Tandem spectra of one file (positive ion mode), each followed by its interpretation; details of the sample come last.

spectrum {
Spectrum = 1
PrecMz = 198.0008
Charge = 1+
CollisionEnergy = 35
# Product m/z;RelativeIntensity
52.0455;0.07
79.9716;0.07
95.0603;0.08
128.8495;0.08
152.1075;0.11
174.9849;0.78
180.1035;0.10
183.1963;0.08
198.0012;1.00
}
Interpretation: Likely inorganic or metal-containing ion. A better scan would help confirm this. (p = 0.78). RT 19.9 min.

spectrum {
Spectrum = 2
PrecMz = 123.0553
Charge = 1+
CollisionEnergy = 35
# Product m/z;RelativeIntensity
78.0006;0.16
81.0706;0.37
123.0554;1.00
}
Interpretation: Composition C6H7N2O+; not identified further. A better scan would help confirm this. The spectrum may be mixed. RT 20.0 min.

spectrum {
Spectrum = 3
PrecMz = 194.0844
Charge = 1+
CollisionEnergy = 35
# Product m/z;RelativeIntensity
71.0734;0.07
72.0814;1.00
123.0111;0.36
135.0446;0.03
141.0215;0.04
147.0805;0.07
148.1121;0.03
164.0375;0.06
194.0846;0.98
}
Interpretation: Best ion formula, uncertain: C7H16NO3S+. (p = 0.77). RT 20.1 min.
Fragment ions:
- 72.0814 C4H10N+ (C3H6O3S lost)
- 123.0111 C3H7O3S+ (C4H9N lost)
- 164.0375 C5H10NO3S+ (C2H6 lost)
- 194.0846 precursor

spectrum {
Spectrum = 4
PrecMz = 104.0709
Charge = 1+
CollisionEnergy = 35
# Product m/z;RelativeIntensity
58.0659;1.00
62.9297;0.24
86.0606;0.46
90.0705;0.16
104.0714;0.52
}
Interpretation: Best ion formula, uncertain: C4H10NO2+. (p = 0.79). RT 20.0 min.
Possible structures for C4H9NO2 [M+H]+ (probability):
- 7% 3-amino-1-hydroxybutan-2-one, CC(N)C(=O)CO
- 4% 2-(hydroxymethylamino)propanal, CC(C=O)NCO
- 89% something else
Fragment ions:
- 58.0659 C3H8N+ (CH2O2 lost)
- 86.0606 C4H8NO+ (H2O lost)
- 104.0714 precursor

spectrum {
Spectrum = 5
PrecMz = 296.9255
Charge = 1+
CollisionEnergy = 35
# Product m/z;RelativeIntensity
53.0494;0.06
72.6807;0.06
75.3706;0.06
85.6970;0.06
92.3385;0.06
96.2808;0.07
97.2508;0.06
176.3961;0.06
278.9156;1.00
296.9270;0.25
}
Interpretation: Best ion formula, uncertain: C5H7NaO7PS2+. A better scan would help confirm this. (p = 0.82). RT 20.3 min.
Fragment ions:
- 278.9156 C5H5NaO6PS2+ (H2O lost)
- 296.9270 precursor

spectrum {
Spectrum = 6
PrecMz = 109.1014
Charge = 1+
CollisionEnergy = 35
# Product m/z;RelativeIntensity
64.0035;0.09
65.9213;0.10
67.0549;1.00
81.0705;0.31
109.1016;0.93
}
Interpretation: Best ion formula, uncertain: C8H13+. (p = 0.75). RT 19.9 min.
Fragment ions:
- 67.0549 C5H7+ (C3H6 lost)
- 81.0705 C6H9+ (C2H4 lost)
- 109.1016 precursor

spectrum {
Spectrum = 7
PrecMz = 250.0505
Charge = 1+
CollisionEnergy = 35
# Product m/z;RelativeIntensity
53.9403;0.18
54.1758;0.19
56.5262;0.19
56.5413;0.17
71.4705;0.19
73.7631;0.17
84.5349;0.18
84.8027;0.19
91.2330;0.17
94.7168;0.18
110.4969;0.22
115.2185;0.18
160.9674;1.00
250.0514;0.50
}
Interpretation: Composition C7H17KNO4S+; not identified further. Another ion of the same compound would help confirm this. Much of the strong signal is not assigned to this ion. RT 20.0 min.

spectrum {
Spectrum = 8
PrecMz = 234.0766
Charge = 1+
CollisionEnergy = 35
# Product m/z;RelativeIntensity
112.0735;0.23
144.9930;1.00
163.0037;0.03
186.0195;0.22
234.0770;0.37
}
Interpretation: [M+Na]+ of C7H17NO4S; best candidate, uncertain: C[N+](C)(CCO)CCCS(=O)(=O)[O-]. Likely class: Organic sulfonic acids and derivatives. (p = 0.53). RT 20.2 min.
Possible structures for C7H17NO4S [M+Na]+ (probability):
- 53% C[N+](C)(CCO)CCCS(=O)(=O)[O-]
- 47% something else
Fragment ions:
- 112.0735 C4H11NNaO+ (C3H6O3S lost)
- 144.9930 C3H6NaO3S+ (C4H11NO lost)
- 234.0770 precursor

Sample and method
Source: Mus musculus
MS platform: Thermo Q Exactive Orbitrap
Sample metadata: material: placenta; genotype: wild type; method: HILIC, polarity switching, 13C-glucose tracing; chromatography: HILIC; SeQuant ZIC-HILIC (150 x 2.1mm,5um)
Title: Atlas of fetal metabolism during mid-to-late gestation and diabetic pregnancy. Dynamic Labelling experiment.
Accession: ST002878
